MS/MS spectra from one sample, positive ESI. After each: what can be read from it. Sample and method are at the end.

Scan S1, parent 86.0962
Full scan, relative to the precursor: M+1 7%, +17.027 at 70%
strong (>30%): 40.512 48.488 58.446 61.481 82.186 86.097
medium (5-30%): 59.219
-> The ion is C5H12N+. A better scan would help confirm this. Much of the strong signal is not assigned to this ion. Retention time: 10.2 min. Collision energy 50.

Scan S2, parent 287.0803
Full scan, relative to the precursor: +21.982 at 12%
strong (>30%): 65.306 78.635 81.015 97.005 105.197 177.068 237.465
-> Best ion formula, uncertain: C9H21O6P2+. A better scan would help confirm this. Much of the strong signal is not assigned to this ion. Retention time: 10.2 min. Collision energy 50.

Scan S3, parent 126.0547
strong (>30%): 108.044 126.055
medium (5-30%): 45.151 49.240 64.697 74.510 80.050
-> Ion C6H8NO2+, likely [M+H]+ of C6H7NO2; structure open. (p = 0.98) The spectrum may be mixed. Retention time: 10.2 min. Collision energy 50.
Peak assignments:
- 126.055 = precursor
- 108.044 = C6H6NO+ (H2O lost)
- 80.050 = C5H6N+ (CH2O2 lost)

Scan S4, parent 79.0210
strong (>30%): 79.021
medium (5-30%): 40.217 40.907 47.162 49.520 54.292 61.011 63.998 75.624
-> Ion C2H7OS+, likely [M+H]+ of C2H6OS; structure open. Retention time: 10.2 min. Collision energy 50.

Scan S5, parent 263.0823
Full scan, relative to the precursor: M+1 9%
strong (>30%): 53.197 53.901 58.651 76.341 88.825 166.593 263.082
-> The ion is C8H20KN2O3S+. This ion alone may not settle the call. Much of the strong signal is not assigned to this ion. Retention time: 10.2 min. Collision energy 50.

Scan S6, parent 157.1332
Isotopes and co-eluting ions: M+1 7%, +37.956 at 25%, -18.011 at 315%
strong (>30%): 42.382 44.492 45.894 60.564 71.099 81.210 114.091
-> The ion is C8H17N2O+. A better scan would help confirm this. Much of the strong signal is not assigned to this ion. Retention time: 10.2 min. Collision energy 50.

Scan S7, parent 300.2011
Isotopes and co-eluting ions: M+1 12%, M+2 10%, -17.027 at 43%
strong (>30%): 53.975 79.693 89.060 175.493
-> Best ion formula, uncertain: C12H30NO7+. This ion alone may not settle the call. Much of the strong signal is not assigned to this ion. Retention time: 10.2 min. Collision energy 50.

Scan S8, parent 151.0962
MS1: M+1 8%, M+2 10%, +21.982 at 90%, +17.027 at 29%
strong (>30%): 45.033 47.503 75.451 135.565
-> The ion is C6H15O4+. A better scan would help confirm this. Much of the strong signal is not assigned to this ion. Retention time: 10.2 min. Collision energy 50.

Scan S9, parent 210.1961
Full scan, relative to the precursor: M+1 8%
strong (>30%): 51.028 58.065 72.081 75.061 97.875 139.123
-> Best ion formula, uncertain: C12H24N3+. A better scan would help confirm this. (p = 0.87). Retention time: 10.2 min. Collision energy 50.
Peak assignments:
- 139.123 = C8H15N2+ (C4H9N lost)
- 72.081 = C4H10N+
- 58.065 = C3H8N+

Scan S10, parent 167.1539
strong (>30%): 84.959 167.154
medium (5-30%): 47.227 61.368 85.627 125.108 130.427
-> Reads as inorganic or metal-containing ion. A better scan would help confirm this. (p = 0.78) The spectrum may be mixed. Retention time: 10.2 min. Collision energy 50.

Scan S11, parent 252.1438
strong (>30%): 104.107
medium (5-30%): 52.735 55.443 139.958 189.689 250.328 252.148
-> Best ion formula, uncertain: C10H22NO6+. A better scan would help confirm this. Retention time: 10.2 min. Collision energy 50.

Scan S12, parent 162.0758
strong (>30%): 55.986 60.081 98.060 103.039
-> Ion C6H12NO4+, likely [M+H]+ of C6H11NO4; structure open. (p = 0.75) The spectrum may be mixed. Retention time: 10.2 min. Collision energy 50.
Candidates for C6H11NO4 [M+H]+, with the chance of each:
- Aminoadipate, NC(CCCC(=O)O)C(=O)O, p=0.08
- 2-Amino-3-methylpentanedioic acid, CC(CC(=O)O)C(N)C(=O)O, p=0.04
- CC(CC(N)C(=O)O)C(=O)O, p=0.03
- not listed, p=0.85
Peak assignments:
- 103.039 = C4H7O3+ (C2H5NO lost)
- 98.060 = C5H8NO+ (CH2O2 + H2O lost)
- 60.081 = C3H10N+

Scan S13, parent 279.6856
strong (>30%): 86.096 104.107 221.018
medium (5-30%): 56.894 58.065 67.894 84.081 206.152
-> Small ions: 58.065 C3H8N+. No confident formula. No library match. The spectrum may be mixed. Retention time: 10.2 min. Collision energy 50.

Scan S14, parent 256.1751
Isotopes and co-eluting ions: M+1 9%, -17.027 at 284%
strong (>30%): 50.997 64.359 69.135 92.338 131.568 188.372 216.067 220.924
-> Best ion formula, uncertain: C10H26NO6+. This ion alone may not settle the call. Much of the strong signal is not assigned to this ion. Retention time: 10.2 min. Collision energy 50.

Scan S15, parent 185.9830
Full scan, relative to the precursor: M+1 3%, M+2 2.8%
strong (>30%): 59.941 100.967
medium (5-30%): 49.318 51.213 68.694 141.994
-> Reads as inorganic or metal-containing ion. A better scan would help confirm this. (p = 0.78). Retention time: 10.2 min. Collision energy 50.

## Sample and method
Sample origin: Homo sapiens (uninfected)
Acquired on: Thermo Orbitrap Exploris 240
Time: 12 h
Health: uninfected
Material: red blood cells
Dose: 41 µM
Sample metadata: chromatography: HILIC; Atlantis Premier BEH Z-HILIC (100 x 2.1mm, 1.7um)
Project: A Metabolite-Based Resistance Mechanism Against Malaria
